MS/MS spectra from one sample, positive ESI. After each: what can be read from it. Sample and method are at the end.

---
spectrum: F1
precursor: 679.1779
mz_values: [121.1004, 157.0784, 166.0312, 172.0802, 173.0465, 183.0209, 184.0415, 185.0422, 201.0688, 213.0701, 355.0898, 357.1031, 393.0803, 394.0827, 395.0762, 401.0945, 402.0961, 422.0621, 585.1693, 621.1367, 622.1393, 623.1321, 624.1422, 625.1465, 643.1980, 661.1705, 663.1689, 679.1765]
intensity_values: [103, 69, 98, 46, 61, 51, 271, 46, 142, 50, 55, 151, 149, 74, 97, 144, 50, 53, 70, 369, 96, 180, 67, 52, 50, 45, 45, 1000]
ion: ["C9H13+", null, "C8H8NOS+", "C8H14NOS+", null, null, null, null, null, null, null, null, null, null, null, null, null, null, null, "C25H35Cl2N4O6S2+ (C3H6O lost)", null, null, "C25H36Cl2N3O7S2+ (C3H5N lost)", "C28H35Cl2N4O4S2+ (3 H2O lost)", "C28H40ClN4O7S2+ (HCl lost)", "C28H39Cl2N4O6S2+ (H2O lost)", null, "C28H41Cl2N4O7S2+ (precursor)"]
ID: [M+H]+ of C28H40Cl2N4O7S2, probably CC(C)C1NC(=O)CNC(=O)C2CSC(=N2)C(C(C)(C)O)OC(=O)C(C)(C)C(CCCC(C)(Cl)Cl)OC(=O)c2csc1n2. Confidence 0.71. Eluted at 5.1 min.
Chance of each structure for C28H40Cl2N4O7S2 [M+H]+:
CC(C)C1NC(=O)CNC(=O)C2CSC(=N2)C(C(C)(C)O)OC(=O)C(C)(C)C(CCCC(C)(Cl)Cl)OC(=O)c2csc1n2, p=0.71
something else, p=0.29

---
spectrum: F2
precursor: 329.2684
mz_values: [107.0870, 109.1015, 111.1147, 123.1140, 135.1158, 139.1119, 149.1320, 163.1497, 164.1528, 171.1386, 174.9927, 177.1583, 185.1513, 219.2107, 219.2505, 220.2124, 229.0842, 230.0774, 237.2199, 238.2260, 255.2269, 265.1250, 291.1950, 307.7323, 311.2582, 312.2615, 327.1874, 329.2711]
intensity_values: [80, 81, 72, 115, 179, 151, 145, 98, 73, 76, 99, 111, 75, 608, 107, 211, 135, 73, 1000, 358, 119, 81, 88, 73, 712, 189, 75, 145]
ion: ["C8H11+", "C8H13+", null, null, "C10H15+", "C9H15O+", "C11H17+", "C12H19+", null, "C10H19O2+", null, null, "C11H21O2+", "C16H27+", null, null, null, null, "C16H29O+ (C3H8O3 lost)", null, null, null, null, null, "C19H35O3+ (H2O lost)", null, null, "C19H37O4+ (precursor)"]
ID: Likely the lipid MG 16:1 (C19H36O4, [M+H]+). Confidence 0.74. Eluted at 5.6 min.

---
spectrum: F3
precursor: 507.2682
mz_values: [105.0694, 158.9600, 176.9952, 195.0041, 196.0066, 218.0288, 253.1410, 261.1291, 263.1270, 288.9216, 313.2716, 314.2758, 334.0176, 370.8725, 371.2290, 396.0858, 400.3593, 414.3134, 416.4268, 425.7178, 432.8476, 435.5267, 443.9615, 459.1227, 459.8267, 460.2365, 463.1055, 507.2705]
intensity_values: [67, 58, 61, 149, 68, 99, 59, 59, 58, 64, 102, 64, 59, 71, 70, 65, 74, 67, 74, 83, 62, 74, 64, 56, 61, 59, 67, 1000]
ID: The ion is C22H45NaO9P+. This ion alone may not settle the call. Eluted at 6.0 min.

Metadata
Organism: Cyanobacteria
MS platform: maXis
Preparation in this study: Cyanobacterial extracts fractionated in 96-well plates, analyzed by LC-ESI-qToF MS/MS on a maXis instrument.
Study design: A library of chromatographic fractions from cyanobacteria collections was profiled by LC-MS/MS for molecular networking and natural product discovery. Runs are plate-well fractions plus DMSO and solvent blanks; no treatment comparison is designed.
Run details: method: LC-ESI-qToF MS/MS, maXis
Study: Cyanobacteria
